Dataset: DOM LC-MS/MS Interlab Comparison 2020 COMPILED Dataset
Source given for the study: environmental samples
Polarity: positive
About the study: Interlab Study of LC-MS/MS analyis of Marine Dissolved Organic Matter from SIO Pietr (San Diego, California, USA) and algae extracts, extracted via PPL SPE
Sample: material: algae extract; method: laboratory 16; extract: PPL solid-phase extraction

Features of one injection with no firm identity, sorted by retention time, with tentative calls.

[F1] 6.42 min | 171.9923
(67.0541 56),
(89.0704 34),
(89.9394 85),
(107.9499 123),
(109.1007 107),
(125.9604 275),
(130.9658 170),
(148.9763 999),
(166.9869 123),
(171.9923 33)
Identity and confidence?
Likely inorganic or metal-containing ion. Estimated probability 0.80.

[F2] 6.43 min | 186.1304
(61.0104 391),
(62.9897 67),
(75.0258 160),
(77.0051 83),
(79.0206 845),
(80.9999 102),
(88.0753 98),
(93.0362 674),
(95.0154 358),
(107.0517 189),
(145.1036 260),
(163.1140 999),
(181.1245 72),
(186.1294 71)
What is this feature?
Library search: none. No confident formula.

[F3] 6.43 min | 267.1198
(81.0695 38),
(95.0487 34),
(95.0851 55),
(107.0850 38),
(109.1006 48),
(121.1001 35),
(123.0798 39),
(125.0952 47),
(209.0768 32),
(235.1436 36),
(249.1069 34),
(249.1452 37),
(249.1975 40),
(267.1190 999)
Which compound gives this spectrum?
Ion formula probably C12H20NaO5+. Estimated probability 0.57.
Peaks: 267.1190 = precursor; 125.0952 = C8H13O+; 123.0798 = C8H11O+; 121.1001 = C9H13+; 109.1006 = C8H13+; 107.0850 = C8H11+; 95.0851 = C7H11+; 95.0487 = C6H7O+; 81.0695 = C6H9+

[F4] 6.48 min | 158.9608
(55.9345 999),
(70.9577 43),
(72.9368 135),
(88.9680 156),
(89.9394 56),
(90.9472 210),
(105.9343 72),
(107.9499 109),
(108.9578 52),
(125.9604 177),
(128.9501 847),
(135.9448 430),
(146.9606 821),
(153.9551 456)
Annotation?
Likely inorganic or metal-containing ion. Estimated probability 0.80.

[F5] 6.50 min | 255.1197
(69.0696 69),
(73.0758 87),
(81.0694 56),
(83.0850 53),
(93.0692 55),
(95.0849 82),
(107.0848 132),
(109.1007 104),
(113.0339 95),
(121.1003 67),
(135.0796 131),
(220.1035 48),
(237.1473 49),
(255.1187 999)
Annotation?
C11H20NaO5+; most likely C11H20O5 as [M+Na]+. No structure assigned. This ion alone may not settle the call. Estimated probability 0.79.
Peaks: 255.1187 = precursor; 135.0796 = C9H11O+; 121.1003 = C9H13+; 109.1007 = C8H13+; 107.0848 = C8H11+; 95.0849 = C7H11+; 93.0692 = C7H9+; 83.0850 = C6H11+; 81.0694 = C6H9+; 69.0696 = C5H9+

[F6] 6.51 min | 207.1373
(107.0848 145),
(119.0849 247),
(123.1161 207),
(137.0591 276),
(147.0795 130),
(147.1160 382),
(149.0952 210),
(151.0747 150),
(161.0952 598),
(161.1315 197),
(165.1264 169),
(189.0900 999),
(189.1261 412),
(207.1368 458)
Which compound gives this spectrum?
The ion is C13H19O2+. Estimated probability 1.00.
Peaks: 207.1368 = precursor; 189.1261 = C13H17O+ (H2O lost); 165.1264 = C11H17O+ (C2H2O lost); 161.1315 = C12H17+ (CH2O2 lost); 161.0952 = C11H13O+ (C2H6O lost); 151.0747 = C9H11O2+ (C4H8 lost); 149.0952 = C10H13O+ (C3H6O lost); 147.1160 = C11H15+ (C2H4O2 lost); 147.0795 = C10H11O+ (C3H8O lost); 137.0591 = C8H9O2+ (C5H10 lost); 123.1161 = C9H15+ (C4H4O2 lost); 119.0849 = C9H11+ (C4H8O2 lost); 107.0848 = C8H11+

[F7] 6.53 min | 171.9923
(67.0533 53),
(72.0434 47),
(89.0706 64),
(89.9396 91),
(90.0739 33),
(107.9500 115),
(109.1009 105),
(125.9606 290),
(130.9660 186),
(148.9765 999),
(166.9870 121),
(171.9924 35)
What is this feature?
Likely inorganic or metal-containing ion. Estimated probability 0.80.

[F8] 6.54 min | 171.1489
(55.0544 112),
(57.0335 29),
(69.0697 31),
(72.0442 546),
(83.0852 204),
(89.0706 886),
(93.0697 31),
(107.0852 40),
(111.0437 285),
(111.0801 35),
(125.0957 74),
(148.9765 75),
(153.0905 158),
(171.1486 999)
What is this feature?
[M+H]+ of C9H18N2O; a weak lead is 3-Cyclohexyl-1,1-dimethylurea, CN(C)C(=O)NC1CCCCC1 or something close to it. Estimated probability 0.54.
Chance of each structure for C9H18N2O [M+H]+: 0.31 3-Cyclohexyl-1,1-dimethylurea, CN(C)C(=O)NC1CCCCC1; 0.69 not listed
Peaks: 171.1486 = precursor; 125.0957 = C8H13O+ (CH6N2 lost); 111.0801 = C7H11O+ (C2H8N2 lost); 107.0852 = C8H11+ (CH8N2O lost); 89.0706 = C3H9N2O+ (C6H10 lost); 83.0852 = C6H11+ (C3H8N2O lost); 72.0442 = C3H6NO+ (C6H13N lost); 55.0544 = C4H7+

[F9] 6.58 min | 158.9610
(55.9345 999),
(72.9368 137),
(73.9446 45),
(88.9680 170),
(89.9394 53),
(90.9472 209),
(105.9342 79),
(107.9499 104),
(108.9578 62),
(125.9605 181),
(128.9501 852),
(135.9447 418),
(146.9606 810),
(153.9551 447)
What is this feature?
Likely inorganic or metal-containing ion. Estimated probability 0.80.

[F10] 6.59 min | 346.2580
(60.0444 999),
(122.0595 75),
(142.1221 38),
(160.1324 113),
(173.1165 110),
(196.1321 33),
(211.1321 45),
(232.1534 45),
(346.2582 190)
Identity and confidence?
Ion formula probably C18H36NO5+. This scan alone may not settle the call. Estimated probability 0.75.
Peaks: 346.2582 = precursor; 232.1534 = C11H22NO4+; 173.1165 = C9H17O3+; 160.1324 = C8H18NO2+

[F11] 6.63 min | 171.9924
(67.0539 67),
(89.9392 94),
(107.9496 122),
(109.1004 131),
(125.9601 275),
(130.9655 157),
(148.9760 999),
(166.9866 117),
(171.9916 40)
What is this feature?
Likely inorganic or metal-containing ion. Estimated probability 0.80.

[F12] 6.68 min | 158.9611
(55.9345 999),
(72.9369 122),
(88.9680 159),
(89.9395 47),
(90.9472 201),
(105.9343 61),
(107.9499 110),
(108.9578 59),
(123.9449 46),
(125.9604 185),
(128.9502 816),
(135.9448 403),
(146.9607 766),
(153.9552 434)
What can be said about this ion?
Likely inorganic or metal-containing ion. Estimated probability 0.80.

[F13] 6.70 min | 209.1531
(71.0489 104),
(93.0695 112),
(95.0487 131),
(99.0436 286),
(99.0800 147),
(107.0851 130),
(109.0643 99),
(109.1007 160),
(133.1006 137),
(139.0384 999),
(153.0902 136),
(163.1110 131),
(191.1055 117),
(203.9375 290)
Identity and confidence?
C13H21O2+; most likely C13H20O2 as [M+H]+. No structure assigned. Estimated probability 0.79.
Chance of each structure for C13H20O2 [M+H]+: 0.14 CC(=O)C=CC12OC1(C)CCCC2(C)C; 0.86 not listed
Peaks: 163.1110 = C11H15O+ (C2H6O lost); 153.0902 = C9H13O2+ (C4H8 lost); 133.1006 = C10H13+ (C3H8O2 lost); 109.1007 = C8H13+; 109.0643 = C7H9O+; 107.0851 = C8H11+; 99.0800 = C6H11O+; 99.0436 = C5H7O2+; 95.0487 = C6H7O+; 93.0695 = C7H9+; 71.0489 = C4H7O+

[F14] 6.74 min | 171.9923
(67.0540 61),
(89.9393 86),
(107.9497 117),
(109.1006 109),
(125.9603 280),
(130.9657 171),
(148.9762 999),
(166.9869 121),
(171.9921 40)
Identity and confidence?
Likely inorganic or metal-containing ion. Estimated probability 0.80.

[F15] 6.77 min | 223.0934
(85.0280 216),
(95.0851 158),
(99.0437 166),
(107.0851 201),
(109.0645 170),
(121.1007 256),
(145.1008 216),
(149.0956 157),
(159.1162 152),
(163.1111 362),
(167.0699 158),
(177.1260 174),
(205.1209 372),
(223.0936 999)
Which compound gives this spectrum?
C10H16NaO4+; most likely C10H16O4 as [M+Na]+. No structure assigned. Estimated probability 0.73.
Peaks: 223.0936 = precursor; 167.0699 = C9H11O3+ (CH5NaO lost); 149.0956 = C10H13O+ (H3NaO3 lost); 121.1007 = C9H13+; 109.0645 = C7H9O+; 107.0851 = C8H11+; 99.0437 = C5H7O2+; 95.0851 = C7H11+; 85.0280 = C4H5O2+

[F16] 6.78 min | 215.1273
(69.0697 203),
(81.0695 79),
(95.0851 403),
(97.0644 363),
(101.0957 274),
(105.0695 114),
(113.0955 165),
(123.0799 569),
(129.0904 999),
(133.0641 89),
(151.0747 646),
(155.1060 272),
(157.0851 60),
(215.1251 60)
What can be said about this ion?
C11H19O4+; most likely C11H18O4 as [M+H]+. No structure assigned. This scan alone may not settle the call. Estimated probability 0.83.
Peaks: 215.1251 = precursor; 157.0851 = C8H13O3+ (C3H6O lost); 155.1060 = C9H15O2+ (C2H4O2 lost); 151.0747 = C9H11O2+ (C2H8O2 lost); 133.0641 = C9H9O+ (C2H10O3 lost); 129.0904 = C7H13O2+ (C4H6O2 lost); 123.0799 = C8H11O+ (C3H8O3 lost); 113.0955 = C7H13O+; 105.0695 = C8H9+; 101.0957 = C6H13O+; 97.0644 = C6H9O+; 95.0851 = C7H11+; 81.0695 = C6H9+; 69.0697 = C5H9+

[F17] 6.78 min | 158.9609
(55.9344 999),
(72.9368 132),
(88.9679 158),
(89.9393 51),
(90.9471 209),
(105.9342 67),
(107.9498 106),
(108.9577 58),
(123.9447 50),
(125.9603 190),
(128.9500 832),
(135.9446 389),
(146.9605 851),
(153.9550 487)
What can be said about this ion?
Likely inorganic or metal-containing ion. Estimated probability 0.80.

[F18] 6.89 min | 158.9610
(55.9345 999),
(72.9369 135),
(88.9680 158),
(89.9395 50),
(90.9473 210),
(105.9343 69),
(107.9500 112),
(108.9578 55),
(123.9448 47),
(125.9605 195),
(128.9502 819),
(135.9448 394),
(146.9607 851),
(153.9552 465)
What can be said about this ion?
Likely inorganic or metal-containing ion. Estimated probability 0.80.

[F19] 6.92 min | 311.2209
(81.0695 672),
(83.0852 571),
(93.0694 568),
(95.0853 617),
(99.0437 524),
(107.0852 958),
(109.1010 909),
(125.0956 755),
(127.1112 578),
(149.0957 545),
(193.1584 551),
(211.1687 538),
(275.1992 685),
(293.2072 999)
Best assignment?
The ion is C18H31O4+. Estimated probability 1.00.
Peaks: 275.1992 = C18H27O2+ (2 H2O lost); 211.1687 = C13H23O2+; 193.1584 = C13H21O+; 149.0957 = C10H13O+; 127.1112 = C8H15O+; 125.0956 = C8H13O+; 109.1010 = C8H13+; 107.0852 = C8H11+; 99.0437 = C5H7O2+; 95.0853 = C7H11+; 93.0694 = C7H9+; 83.0852 = C6H11+; 81.0695 = C6H9+

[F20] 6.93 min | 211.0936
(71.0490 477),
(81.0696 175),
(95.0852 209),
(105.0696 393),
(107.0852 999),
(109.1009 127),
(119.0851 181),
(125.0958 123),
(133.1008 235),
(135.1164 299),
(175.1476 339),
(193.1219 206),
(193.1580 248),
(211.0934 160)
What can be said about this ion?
C9H16NaO4+; most likely C9H16O4 as [M+Na]+. No structure assigned. This ion alone may not settle the call. Estimated probability 0.81.
Peaks: 211.0934 = precursor; 125.0958 = C8H13O+ (CH3NaO3 lost); 119.0851 = C9H11+ (H5NaO4 lost); 109.1009 = C8H13+; 107.0852 = C8H11+; 105.0696 = C8H9+; 95.0852 = C7H11+; 81.0696 = C6H9+; 71.0490 = C4H7O+

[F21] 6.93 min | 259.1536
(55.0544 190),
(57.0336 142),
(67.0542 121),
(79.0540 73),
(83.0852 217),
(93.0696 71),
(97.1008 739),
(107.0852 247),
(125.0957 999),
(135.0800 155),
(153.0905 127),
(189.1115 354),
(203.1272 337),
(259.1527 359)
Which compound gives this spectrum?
C13H23O5+; most likely C13H22O5 as [M+H]+. No structure assigned. Class: Fatty Acyls. Estimated probability 0.87.
Chance of each structure for C13H22O5 [M+H]+: 0.05 COC(=O)CCCCCCCC(=O)OCC1CO1 (in silico); 0.04 9-[(3-methyloxiran-2-yl)methoxy]-9-oxononanoic acid, CC1OC1COC(=O)CCCCCCCC(=O)O; 0.03 10-(oxiran-2-ylmethoxy)-10-oxodecanoic acid, O=C(O)CCCCCCCCC(=O)OCC1CO1; 0.88 not listed
Peaks: 259.1527 = precursor; 203.1272 = C10H19O4+ (C3H4O lost); 189.1115 = C9H17O4+ (C4H6O lost); 153.0905 = C9H13O2+; 135.0800 = C9H11O+; 125.0957 = C8H13O+; 107.0852 = C8H11+; 97.1008 = C7H13+; 93.0696 = C7H9+; 83.0852 = C6H11+; 79.0540 = C6H7+; 67.0542 = C5H7+; 57.0336 = C3H5O+; 55.0544 = C4H7+

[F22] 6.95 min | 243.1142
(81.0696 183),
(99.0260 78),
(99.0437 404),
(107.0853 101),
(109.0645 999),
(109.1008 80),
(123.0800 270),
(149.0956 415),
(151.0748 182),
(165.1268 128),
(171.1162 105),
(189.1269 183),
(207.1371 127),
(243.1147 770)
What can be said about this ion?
Ion formula probably C13H20ClO2+. This spectrum alone may not be enough to confirm it. Estimated probability 0.51.
Peaks: 243.1147 = precursor; 207.1371 = C13H19O2+ (HCl lost); 189.1269 = C13H17O+ (H3ClO lost); 171.1162 = C13H15+ (H5ClO2 lost); 165.1268 = C11H17O+ (C2H3ClO lost); 151.0748 = C9H11O2+ (C4H9Cl lost); 149.0956 = C10H13O+ (C3H7ClO lost); 123.0800 = C8H11O+; 109.1008 = C8H13+; 109.0645 = C7H9O+; 107.0853 = C8H11+; 99.0437 = C5H7O2+; 81.0696 = C6H9+

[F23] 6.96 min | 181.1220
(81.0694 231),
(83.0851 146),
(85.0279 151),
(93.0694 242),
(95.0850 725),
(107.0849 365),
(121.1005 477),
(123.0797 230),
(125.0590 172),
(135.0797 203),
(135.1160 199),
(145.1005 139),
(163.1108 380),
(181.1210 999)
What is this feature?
[M+H]+ of C11H16O2, probably Dihydroactinidiolide, CC1(C)CCCC2(C)OC(=O)C=C12. Estimated probability 0.78.
Chance of each structure for C11H16O2 [M+H]+: 0.78 Dihydroactinidiolide, CC1(C)CCCC2(C)OC(=O)C=C12; 0.22 not listed
Peaks: 181.1210 = precursor; 163.1108 = C11H15O+ (H2O lost); 145.1005 = C11H13+ (2 H2O lost); 135.1160 = C10H15+ (CH2O2 lost); 135.0797 = C9H11O+ (C2H6O lost); 125.0590 = C7H9O2+ (C4H8 lost); 123.0797 = C8H11O+ (C3H6O lost); 121.1005 = C9H13+ (C2H4O2 lost); 107.0849 = C8H11+ (C3H6O2 lost); 95.0850 = C7H11+ (C4H6O2 lost); 93.0694 = C7H9+ (C4H8O2 lost); 85.0279 = C4H5O2+ (C7H12 lost); 83.0851 = C6H11+ (C5H6O2 lost); 81.0694 = C6H9+

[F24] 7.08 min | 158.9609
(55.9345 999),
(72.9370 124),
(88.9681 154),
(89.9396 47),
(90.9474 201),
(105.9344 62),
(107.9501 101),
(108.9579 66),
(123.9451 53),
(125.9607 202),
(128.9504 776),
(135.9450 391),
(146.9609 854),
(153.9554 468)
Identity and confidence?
Likely inorganic or metal-containing ion. Estimated probability 0.80.

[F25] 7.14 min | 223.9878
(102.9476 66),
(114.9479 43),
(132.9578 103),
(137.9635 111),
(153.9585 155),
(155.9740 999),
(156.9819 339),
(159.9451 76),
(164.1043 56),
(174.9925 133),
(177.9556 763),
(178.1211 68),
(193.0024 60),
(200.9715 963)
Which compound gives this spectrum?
Likely inorganic or metal-containing ion. Estimated probability 0.80.

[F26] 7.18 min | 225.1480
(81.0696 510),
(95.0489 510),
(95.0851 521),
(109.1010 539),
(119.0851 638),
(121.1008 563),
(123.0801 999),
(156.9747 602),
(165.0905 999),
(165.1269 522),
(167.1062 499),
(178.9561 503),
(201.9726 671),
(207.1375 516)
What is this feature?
C13H21O3+; most likely C13H20O3 as [M+H]+. No structure assigned. Estimated probability 0.84.
Peaks: 207.1375 = C13H19O2+ (H2O lost); 167.1062 = C10H15O2+ (C3H6O lost); 165.1269 = C11H17O+ (C2H4O2 lost); 165.0905 = C10H13O2+ (C3H8O lost); 123.0801 = C8H11O+; 121.1008 = C9H13+; 119.0851 = C9H11+; 109.1010 = C8H13+; 95.0851 = C7H11+; 95.0489 = C6H7O+; 81.0696 = C6H9+

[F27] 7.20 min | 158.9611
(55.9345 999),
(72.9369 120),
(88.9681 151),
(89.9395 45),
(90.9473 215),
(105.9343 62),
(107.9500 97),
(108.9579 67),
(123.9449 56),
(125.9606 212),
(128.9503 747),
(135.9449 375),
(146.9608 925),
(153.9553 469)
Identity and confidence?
Likely inorganic or metal-containing ion. Estimated probability 0.80.

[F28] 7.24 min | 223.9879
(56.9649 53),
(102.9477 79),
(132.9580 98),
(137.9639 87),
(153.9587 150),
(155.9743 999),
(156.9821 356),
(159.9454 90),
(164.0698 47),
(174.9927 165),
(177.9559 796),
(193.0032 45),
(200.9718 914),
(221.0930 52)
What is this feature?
Likely inorganic or metal-containing ion. Estimated probability 0.80.

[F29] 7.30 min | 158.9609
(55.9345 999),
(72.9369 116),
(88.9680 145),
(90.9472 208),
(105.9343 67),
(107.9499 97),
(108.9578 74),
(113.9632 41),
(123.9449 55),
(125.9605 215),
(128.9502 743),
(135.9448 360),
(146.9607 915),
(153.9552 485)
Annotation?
Likely inorganic or metal-containing ion. Estimated probability 0.80.
